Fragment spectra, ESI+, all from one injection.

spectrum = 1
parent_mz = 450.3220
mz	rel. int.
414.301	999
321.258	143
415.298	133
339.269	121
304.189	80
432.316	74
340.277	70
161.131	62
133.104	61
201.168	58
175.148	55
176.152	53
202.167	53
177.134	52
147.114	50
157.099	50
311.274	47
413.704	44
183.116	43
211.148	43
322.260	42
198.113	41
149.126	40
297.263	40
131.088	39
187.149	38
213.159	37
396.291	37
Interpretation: [M+H]+ of C26H43NO5; best candidate, uncertain: glycodeoxycholic acid, CC(CCC(=O)NCC(=O)O)C1CCC2C3CCC4CC(O)CCC4(C)C3CC(O)C12C. Class: Steroids and steroid derivatives. (p = 0.58). Observed at 327 s.
Ranked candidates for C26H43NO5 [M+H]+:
  glycodeoxycholic acid, CC(CCC(=O)NCC(=O)O)C1CCC2C3CCC4CC(O)CCC4(C)C3CC(O)C12C 58%
  not listed 42%
Annotated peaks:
  175.148 C13H19+
  211.148 C16H19+
  304.189 C18H26NO3+
  311.274 C23H35+
  321.258 C24H33+
  339.269 C24H35O+
  414.301 C26H40NO3+ loss of 2 H2O

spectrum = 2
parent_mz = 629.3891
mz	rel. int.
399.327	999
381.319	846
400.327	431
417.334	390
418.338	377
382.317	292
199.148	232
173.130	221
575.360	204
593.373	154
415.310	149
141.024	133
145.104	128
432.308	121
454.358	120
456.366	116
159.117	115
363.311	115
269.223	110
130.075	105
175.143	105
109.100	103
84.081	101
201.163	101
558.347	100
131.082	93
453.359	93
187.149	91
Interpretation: By mass alone: 159.117 C12H15+, 131.082 C5H11N2O2+, 84.081 C5H10N+. No confident formula. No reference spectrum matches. Observed at 338 s.

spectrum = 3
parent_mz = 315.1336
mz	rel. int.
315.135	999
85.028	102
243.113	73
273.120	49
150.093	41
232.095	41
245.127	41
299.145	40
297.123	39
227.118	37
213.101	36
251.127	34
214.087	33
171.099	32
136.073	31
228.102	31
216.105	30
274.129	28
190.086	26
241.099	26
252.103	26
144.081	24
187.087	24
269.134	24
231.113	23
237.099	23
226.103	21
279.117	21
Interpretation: Tentative composition C17H19N2O4+. Observed at 315 s.

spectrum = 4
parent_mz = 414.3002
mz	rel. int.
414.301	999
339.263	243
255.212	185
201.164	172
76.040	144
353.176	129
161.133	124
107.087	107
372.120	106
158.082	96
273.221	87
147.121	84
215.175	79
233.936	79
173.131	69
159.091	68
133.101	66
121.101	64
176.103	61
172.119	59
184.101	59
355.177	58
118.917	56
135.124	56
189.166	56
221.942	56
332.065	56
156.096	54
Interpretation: Tentative composition C26H40NO3+. Possibly formed in the source. Observed at 326 s.

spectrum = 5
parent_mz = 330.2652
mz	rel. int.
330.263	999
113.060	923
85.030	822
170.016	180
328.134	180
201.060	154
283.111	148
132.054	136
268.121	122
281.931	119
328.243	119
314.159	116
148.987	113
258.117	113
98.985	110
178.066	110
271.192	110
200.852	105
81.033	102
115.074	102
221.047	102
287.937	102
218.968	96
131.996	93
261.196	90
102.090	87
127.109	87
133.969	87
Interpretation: Composition C18H36NO4+; not identified further. This scan alone may not settle the call. Some main peaks are unassigned, so the spectrum may be mixed. Observed at 348 s.

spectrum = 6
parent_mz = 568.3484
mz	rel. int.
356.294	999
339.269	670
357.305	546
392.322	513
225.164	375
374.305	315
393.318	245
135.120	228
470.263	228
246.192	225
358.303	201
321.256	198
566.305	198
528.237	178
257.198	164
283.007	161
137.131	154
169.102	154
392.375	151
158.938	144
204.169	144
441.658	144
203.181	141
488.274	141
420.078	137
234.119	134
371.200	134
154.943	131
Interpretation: Composition C30H50NO9+; not identified further. Observed at 333 s.

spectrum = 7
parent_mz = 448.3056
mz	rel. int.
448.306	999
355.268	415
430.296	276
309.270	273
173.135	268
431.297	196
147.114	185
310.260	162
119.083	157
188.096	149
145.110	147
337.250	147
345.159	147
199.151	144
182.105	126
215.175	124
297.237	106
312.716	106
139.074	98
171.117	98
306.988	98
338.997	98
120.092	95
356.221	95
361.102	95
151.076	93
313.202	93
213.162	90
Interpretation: Tentative composition C26H42NO5+. Some main peaks are unassigned, so the spectrum may be mixed. Observed at 348 s.

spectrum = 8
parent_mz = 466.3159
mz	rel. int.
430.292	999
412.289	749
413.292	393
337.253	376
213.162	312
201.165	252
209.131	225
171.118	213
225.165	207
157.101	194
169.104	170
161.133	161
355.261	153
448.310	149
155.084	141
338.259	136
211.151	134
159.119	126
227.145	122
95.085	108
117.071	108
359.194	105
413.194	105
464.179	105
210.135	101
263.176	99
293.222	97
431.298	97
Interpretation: Composition C26H44NO6+; not identified further. This scan alone may not settle the call. Observed at 322 s.

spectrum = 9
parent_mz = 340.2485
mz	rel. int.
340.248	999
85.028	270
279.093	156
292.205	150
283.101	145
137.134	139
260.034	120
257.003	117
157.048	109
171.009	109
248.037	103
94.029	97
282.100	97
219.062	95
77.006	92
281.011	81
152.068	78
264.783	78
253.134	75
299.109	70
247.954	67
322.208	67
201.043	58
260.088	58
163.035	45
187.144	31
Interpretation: Composition C19H34NO4+; not identified further. Observed at 341 s.

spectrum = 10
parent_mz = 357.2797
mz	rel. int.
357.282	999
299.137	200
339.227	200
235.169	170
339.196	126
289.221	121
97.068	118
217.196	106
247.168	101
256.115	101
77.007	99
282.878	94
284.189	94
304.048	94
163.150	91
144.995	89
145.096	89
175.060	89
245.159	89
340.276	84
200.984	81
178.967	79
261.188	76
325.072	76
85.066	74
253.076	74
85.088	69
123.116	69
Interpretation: By mass alone: 123.116 C9H15+. No confident formula. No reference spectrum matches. Observed at 325 s.

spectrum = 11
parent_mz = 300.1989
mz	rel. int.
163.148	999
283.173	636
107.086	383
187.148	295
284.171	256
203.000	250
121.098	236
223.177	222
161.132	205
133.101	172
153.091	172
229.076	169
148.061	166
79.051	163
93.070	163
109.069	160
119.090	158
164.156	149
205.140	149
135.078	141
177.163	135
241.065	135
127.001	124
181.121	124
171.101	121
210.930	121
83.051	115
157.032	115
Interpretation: Tentative composition C16H30NO2S+. Observed at 346 s.

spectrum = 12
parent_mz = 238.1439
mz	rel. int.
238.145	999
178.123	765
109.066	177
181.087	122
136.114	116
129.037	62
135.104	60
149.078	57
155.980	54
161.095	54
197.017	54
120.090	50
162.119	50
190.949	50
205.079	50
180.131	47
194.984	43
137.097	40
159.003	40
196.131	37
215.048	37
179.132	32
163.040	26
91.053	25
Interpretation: Likely formula C13H19NO3 ([M+H]+, ion C13H20NO3+). This scan alone may not settle the call. (p = 0.82). Observed at 334 s.
Annotated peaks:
  137.097 C9H13O+
  178.123 C11H16NO+ loss of C2H4O2
  181.087 C10H13O3+ loss of C3H7N
  238.145 precursor

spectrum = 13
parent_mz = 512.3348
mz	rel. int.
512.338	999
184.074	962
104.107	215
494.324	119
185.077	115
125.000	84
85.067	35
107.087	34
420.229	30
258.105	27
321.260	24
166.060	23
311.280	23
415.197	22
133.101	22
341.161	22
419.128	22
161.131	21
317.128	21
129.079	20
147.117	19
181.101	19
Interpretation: Precursor loses H2O to 494.324. By mass alone: 104.107 C5H14NO+. Commonly read as 104.107 (choline), though other structures fit. No confident formula. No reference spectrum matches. Observed at 346 s.

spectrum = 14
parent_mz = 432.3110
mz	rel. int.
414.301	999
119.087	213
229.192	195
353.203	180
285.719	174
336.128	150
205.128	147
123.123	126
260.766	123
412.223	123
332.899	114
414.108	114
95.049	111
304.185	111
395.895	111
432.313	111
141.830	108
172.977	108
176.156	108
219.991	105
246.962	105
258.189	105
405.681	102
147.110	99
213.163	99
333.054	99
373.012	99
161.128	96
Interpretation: Composition C26H42NO4+; not identified further. Some main peaks are unassigned, so the spectrum may be mixed. Observed at 327 s.

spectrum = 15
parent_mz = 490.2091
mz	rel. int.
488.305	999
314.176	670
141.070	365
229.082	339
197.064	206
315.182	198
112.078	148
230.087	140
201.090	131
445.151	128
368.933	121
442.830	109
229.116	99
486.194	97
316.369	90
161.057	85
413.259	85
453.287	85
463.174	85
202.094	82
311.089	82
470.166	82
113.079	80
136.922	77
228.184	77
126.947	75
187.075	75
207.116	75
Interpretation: Tentative composition C25H32NO9+. This scan alone may not settle the call. Some main peaks are unassigned, so the spectrum may be mixed. Observed at 323 s.

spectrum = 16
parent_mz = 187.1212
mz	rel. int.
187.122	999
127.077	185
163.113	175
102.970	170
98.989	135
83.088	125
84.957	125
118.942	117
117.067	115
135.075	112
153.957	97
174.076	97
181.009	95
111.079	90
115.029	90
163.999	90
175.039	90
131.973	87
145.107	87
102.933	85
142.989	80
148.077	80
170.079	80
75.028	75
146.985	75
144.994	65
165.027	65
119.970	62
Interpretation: Tentative composition C10H16N2Na+. Another ion of the same compound would help confirm this. Some main peaks are unassigned, so the spectrum may be mixed. Observed at 314 s.

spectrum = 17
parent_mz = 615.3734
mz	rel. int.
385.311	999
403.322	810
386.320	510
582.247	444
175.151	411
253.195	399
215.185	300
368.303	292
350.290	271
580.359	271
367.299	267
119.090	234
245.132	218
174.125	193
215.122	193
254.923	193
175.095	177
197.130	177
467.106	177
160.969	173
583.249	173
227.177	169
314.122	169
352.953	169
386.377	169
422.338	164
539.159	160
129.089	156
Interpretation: Likely formula C32H54O11 ([M+H]+, ion C32H55O11+). Observed at 322 s.

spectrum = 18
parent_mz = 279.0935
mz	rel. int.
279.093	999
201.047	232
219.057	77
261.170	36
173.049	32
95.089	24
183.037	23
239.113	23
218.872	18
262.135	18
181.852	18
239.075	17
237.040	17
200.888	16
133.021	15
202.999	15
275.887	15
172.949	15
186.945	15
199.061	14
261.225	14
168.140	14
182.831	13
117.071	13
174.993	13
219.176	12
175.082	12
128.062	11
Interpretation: [M+H]+ of C18H15OP; best candidate, uncertain: Triphenylphosphine oxide, O=P(c1ccccc1)(c1ccccc1)c1ccccc1. Class: Benzene and substituted derivatives. (p = 0.58). Observed at 341 s.
Ranked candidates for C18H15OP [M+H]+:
  Triphenylphosphine oxide, O=P(c1ccccc1)(c1ccccc1)c1ccccc1 58%
  not listed 42%
Annotated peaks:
  201.047 C12H10OP+ loss of C6H6
  279.093 precursor

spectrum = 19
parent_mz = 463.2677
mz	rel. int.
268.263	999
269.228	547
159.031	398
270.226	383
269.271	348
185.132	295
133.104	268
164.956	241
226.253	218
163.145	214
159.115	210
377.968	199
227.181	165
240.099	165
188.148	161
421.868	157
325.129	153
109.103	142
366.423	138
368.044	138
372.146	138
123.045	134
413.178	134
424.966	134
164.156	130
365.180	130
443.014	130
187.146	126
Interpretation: Composition C26H39O7+; not identified further. This scan alone may not settle the call. Some main peaks are unassigned, so the spectrum may be mixed. Observed at 340 s.

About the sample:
Organism or sample type: Homo sapiens
Instrument: maXis 4G
Preparation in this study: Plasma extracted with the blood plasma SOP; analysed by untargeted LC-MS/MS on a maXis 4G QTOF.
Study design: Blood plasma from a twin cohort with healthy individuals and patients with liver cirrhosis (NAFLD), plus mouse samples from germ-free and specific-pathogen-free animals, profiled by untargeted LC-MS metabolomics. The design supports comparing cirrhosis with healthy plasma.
Clinical group: healthy
Material: blood plasma
Title: Nobel twin study blood plasma
